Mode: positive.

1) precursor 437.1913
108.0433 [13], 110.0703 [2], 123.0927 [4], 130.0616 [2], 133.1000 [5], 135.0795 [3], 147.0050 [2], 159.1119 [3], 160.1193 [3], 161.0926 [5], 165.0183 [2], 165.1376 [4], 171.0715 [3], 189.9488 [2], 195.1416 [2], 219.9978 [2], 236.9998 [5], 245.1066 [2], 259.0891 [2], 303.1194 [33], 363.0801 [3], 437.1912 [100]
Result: Fragments with one fitting formula: 165.1376 C10H17N2+, 133.1000 C10H13+. No formula scored well. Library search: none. Eluted at 14.0 min.

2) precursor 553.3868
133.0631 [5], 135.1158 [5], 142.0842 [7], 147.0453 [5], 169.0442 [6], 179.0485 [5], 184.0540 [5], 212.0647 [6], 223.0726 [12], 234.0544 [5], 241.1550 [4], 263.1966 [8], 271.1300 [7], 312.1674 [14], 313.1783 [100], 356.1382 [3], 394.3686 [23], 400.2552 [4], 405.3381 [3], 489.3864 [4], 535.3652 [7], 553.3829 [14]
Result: [M+Na]+ of C33H54O5; a weak lead is vitamin e succinate, Cc1c(C)c2c(c(C)c1OC(=O)CCC(=O)O)CCC(C)(CCCC(C)CCCC(C)CCCC(C)C)O2 or something close to it. (p = 0.58). Eluted at 21.2 min.
Assigned peaks: 133.0631 C9H9O+ | 135.1158 C10H15+ | 169.0442 C6H10NaO4+ | 179.0485 C13H7O+ | 313.1783 C20H25O3+ | 553.3829 precursor

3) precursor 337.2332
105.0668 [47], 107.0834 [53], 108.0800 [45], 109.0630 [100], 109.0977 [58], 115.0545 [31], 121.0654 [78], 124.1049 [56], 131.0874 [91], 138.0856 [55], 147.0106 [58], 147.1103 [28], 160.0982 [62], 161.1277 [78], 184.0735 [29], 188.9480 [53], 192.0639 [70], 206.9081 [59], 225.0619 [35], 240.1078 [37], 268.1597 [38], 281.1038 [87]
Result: Fragments with one fitting formula: 147.1103 C6H15N2O2+, 108.0800 C7H10N+. No formula scored well. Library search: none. Eluted at 13.3 min.

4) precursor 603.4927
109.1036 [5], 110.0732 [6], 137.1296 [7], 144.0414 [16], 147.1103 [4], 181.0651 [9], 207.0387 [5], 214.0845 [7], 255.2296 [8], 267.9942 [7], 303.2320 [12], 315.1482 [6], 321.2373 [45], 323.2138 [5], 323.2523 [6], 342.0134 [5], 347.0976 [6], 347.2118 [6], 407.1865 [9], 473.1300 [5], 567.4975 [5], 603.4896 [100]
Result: Fragments with one fitting formula: 147.1103 C6H15N2O2+. No formula scored well. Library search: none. Eluted at 24.5 min.

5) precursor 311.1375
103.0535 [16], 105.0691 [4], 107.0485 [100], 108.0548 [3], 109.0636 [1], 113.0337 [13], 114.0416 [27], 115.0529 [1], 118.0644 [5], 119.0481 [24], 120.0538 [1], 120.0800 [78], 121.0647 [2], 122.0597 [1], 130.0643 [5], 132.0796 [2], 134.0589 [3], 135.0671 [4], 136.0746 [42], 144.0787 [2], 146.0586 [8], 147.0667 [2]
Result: [M+H]+ of C18H18N2O3; a weak lead is cyclo(L-Tyr-Phe), O=C1NC(Cc2ccc(O)cc2)C(=O)NC1Cc1ccccc1 or something close to it. Likely class: Carboxylic acids and derivatives. (p = 0.53). Eluted at 7.4 min.
Assigned peaks: 103.0535 C8H7+ | 107.0485 C7H7O+ | 113.0337 C4H5N2O2+ (loss of C14H14O) | 118.0644 C8H8N+ (loss of C10H11NO3) | 119.0481 C8H7O+ (loss of C10H12N2O2) | 120.0800 C8H10N+ (loss of C10H9NO3) | 130.0643 C9H8N+ (loss of C9H11NO3) | 136.0746 C8H10NO+ (loss of C10H9NO2) | 146.0586 C9H8NO+ (loss of C9H11NO2)
Structure candidates for C18H18N2O3 [M+H]+, most likely first: cyclo(L-Tyr-Phe), O=C1NC(Cc2ccc(O)cc2)C(=O)NC1Cc1ccccc1, p=0.44 | something else, p=0.56

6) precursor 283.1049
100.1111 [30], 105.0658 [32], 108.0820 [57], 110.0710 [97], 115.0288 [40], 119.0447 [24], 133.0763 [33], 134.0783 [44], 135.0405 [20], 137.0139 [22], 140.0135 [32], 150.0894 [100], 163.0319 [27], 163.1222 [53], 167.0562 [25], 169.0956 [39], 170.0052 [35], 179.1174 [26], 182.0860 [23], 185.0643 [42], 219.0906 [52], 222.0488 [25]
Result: Likely cyclo(tyrosyl-prolyl), O=C1NC(Cc2ccc(O)cc2)C(=O)N2CCCC12 or a close isomer (C14H16N2O3, [M+Na]+). Likely class: Carboxylic acids and derivatives. Another ion of the same compound would help confirm this. (p = 0.85). Eluted at 5.4 min.
Assigned peaks: 133.0763 C8H9N2+ (loss of C6H7NaO3) | 135.0405 C6H8NaO2+ (loss of C8H8N2O) | 150.0894 C9H12NO+ (loss of C5H4NNaO2) | 163.1222 C10H15N2+ (loss of C4HNaO3) | 167.0562 C9H8N2Na+ (loss of C5H8O3) | 169.0956 C8H13N2O2+ (loss of C6H3NaO) | 179.1174 C10H15N2O+ (loss of C4HNaO2) | 222.0488 C12H9NNaO2+ (loss of C2H7NO)

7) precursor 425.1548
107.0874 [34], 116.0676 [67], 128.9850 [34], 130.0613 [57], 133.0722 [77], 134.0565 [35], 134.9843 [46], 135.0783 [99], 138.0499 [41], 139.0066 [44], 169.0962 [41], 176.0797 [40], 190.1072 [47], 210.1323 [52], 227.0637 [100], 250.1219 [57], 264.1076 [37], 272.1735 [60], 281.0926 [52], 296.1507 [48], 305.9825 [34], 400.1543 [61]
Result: No formula scored well. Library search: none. Eluted at 11.1 min.

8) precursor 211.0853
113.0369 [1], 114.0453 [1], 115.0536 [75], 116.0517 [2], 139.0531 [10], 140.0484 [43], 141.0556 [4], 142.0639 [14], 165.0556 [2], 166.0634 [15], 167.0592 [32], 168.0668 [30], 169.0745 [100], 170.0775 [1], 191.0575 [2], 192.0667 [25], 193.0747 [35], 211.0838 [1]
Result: Likely formula C13H10N2O ([M+H]+, ion C13H11N2O+). (p = 0.89). Eluted at 11.7 min.
Assigned peaks: 115.0536 C9H7+ (loss of C4H4N2O) | 139.0531 C11H7+ (loss of C2H4N2O) | 140.0484 C10H6N+ (loss of C3H5NO) | 142.0639 C10H8N+ (loss of C3H3NO) | 166.0634 C12H8N+ (loss of CH3NO) | 167.0592 C11H7N2+ (loss of C2H4O) | 169.0745 C11H9N2+ (loss of C2H2O) | 193.0747 C13H9N2+ (loss of H2O) | 211.0838 precursor

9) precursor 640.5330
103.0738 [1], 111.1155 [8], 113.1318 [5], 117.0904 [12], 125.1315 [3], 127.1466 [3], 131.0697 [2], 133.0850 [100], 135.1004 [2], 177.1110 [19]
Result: [M+NH4]+ of C34H70O9; a weak lead is CCCCCCCCCCCCCCCCCCOCCOCCOCCOCCOCCOCCOCCOCCO or something close to it. Likely class: Organooxygen compounds. (p = 0.66). Eluted at 24.7 min.
Assigned peaks: 111.1155 C8H15+ | 113.1318 C8H17+ | 117.0904 C6H13O2+
Structure candidates for C34H70O9 [M+NH4]+, most likely first: CCCCCCCCCCCCCCCCCCOCCOCCOCCOCCOCCOCCOCCOCCO, p=0.66 | something else, p=0.34

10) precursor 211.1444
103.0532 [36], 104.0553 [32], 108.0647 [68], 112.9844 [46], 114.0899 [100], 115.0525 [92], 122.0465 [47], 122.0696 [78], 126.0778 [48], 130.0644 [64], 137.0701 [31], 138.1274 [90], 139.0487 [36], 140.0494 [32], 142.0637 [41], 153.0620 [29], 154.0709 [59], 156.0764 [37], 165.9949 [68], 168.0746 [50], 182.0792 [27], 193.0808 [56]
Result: [M+H]+ of C11H18N2O2; a weak lead is Cyclo(proline-leucine), CC(C)CC1NC(=O)C2CCCN2C1=O or something close to it. Some main peaks are unassigned, so the spectrum may be mixed. Eluted at 8.4 min.

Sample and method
Organism listed for the study: Environmental
Acquired on: Agilent 6545 LC/Q-TOF
Medium: GAM medium
Treatment: EthacrynicAcid
Study: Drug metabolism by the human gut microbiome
